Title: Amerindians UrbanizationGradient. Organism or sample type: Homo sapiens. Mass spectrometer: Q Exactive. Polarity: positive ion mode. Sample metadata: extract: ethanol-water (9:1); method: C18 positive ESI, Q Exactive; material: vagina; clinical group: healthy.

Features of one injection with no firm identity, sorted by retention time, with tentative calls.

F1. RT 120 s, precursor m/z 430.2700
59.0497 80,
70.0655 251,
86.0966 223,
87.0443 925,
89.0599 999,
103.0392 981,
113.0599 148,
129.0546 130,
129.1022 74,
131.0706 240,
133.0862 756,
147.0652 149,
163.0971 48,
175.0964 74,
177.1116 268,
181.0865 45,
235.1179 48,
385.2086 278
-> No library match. No formula scored well. By mass alone: 133.0862 C6H13O3+, 131.0706 C6H11O3+, 113.0599 C6H9O2+, 103.0392 C4H7O3+, 89.0599 C4H9O2+, 87.0443 C4H7O2+, 86.0966 C5H12N+, 70.0655 C4H8N+, 59.0497 C3H7O+.

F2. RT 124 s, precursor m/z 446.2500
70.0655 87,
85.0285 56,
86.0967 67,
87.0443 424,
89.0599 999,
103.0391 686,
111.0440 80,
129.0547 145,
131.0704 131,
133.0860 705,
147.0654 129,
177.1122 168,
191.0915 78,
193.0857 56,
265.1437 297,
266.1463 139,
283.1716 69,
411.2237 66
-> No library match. Candidate ion formulas, none certain: C20H36N3O8+ (score 0.30, explains 94%). By mass alone: 103.0391 C4H7O3+, 89.0599 C4H9O2+, 87.0443 C4H7O2+, 86.0967 C5H12N+, 85.0285 C4H5O2+, 70.0655 C4H8N+.

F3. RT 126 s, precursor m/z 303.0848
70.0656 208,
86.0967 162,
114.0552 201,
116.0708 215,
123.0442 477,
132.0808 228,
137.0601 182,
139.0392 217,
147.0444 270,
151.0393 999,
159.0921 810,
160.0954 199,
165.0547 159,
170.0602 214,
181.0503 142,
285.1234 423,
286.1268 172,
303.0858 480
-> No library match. No formula scored well. By mass alone: 132.0808 C9H10N+, 116.0708 C5H10NO2+, 114.0552 C5H8NO2+, 86.0967 C5H12N+, 70.0656 C4H8N+.

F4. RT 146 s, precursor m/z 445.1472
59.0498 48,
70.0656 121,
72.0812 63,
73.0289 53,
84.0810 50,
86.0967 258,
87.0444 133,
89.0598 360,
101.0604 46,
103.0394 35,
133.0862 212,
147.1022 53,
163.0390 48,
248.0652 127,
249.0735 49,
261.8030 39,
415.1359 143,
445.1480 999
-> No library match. No formula scored well. Precursor loses CH2O to 415.1359. By mass alone: 147.1022 C7H15O3+, 133.0862 C6H13O3+, 103.0394 C4H7O3+, 101.0604 C5H9O2+, 89.0598 C4H9O2+, 87.0444 C4H7O2+, 86.0967 C5H12N+, 84.0810 C5H10N+, 73.0289 C3H5O2+, 72.0812 C4H10N+, 70.0656 C4H8N+, 59.0498 C3H7O+.

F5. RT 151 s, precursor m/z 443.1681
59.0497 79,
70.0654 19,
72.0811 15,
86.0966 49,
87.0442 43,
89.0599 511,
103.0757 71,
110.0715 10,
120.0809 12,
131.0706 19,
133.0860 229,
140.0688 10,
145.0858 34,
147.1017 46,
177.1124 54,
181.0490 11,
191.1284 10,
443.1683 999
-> [M+Na]+ of C22H28O8; a weak lead is Lyoniresinol, COc1cc(C2c3c(cc(OC)c(O)c3OC)CC(CO)C2CO)cc(OC)c1O or something close to it.
Ranked candidates for C22H28O8 [M+Na]+: Lyoniresinol, COc1cc(C2c3c(cc(OC)c(O)c3OC)CC(CO)C2CO)cc(OC)c1O 0.28; something else 0.72
Peaks: 59.0497 C3H7O+; 87.0442 C4H7O2+; 89.0599 C4H9O2+; 103.0757 C5H11O2+; 133.0860 C6H13O3+; 145.0858 C7H13O3+; 147.1017 C7H15O3+; 177.1124 C8H17O4+; 443.1683 C22H28NaO8+ precursor

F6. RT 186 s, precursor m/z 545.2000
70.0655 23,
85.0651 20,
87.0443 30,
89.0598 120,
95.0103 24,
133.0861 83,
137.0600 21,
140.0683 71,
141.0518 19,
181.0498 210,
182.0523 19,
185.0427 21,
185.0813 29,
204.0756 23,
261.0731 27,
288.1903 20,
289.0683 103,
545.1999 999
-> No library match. No formula scored well. By mass alone: 89.0598 C4H9O2+, 87.0443 C4H7O2+, 85.0651 C5H9O+, 70.0655 C4H8N+.

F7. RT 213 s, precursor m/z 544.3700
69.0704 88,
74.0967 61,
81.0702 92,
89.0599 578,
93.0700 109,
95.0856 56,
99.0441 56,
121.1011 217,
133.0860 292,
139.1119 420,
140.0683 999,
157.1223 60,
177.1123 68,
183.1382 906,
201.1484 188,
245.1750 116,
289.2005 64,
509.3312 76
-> C25H54NO11+; most likely C25H50O11 as [M+NH4]+. No structure assigned.
Peaks: 69.0704 C5H9+; 81.0702 C6H9+; 89.0599 C4H9O2+; 93.0700 C7H9+; 95.0856 C7H11+; 99.0441 C5H7O2+; 121.1011 C9H13+; 133.0860 C6H13O3+; 139.1119 C9H15O+; 157.1223 C9H17O2+; 177.1123 C8H17O4+; 183.1382 C11H19O2+; 201.1484 C11H21O3+; 245.1750 C13H25O4+; 289.2005 C15H29O5+; 509.3312 C25H49O10+ (loss of H2O + NH3)

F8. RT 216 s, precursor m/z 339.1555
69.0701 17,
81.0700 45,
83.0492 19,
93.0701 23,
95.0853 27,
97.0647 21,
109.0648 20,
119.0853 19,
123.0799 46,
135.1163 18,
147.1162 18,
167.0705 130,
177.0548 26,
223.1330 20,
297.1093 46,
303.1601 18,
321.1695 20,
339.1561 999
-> Best ion formula, uncertain: C19H24NaO4+. This ion alone may not settle the call.
Peaks: 69.0701 C5H9+; 81.0700 C6H9+; 83.0492 C5H7O+; 93.0701 C7H9+; 95.0853 C7H11+; 97.0647 C6H9O+; 109.0648 C7H9O+; 119.0853 C9H11+; 123.0799 C8H11O+; 135.1163 C10H15+; 147.1162 C11H15+; 167.0705 C9H11O3+; 177.0548 C10H9O3+; 223.1330 C13H19O3+; 297.1093 C16H18NaO4+ (loss of C3H6); 303.1601 C18H23O4+ (loss of CHNa); 339.1561 C19H24NaO4+ precursor
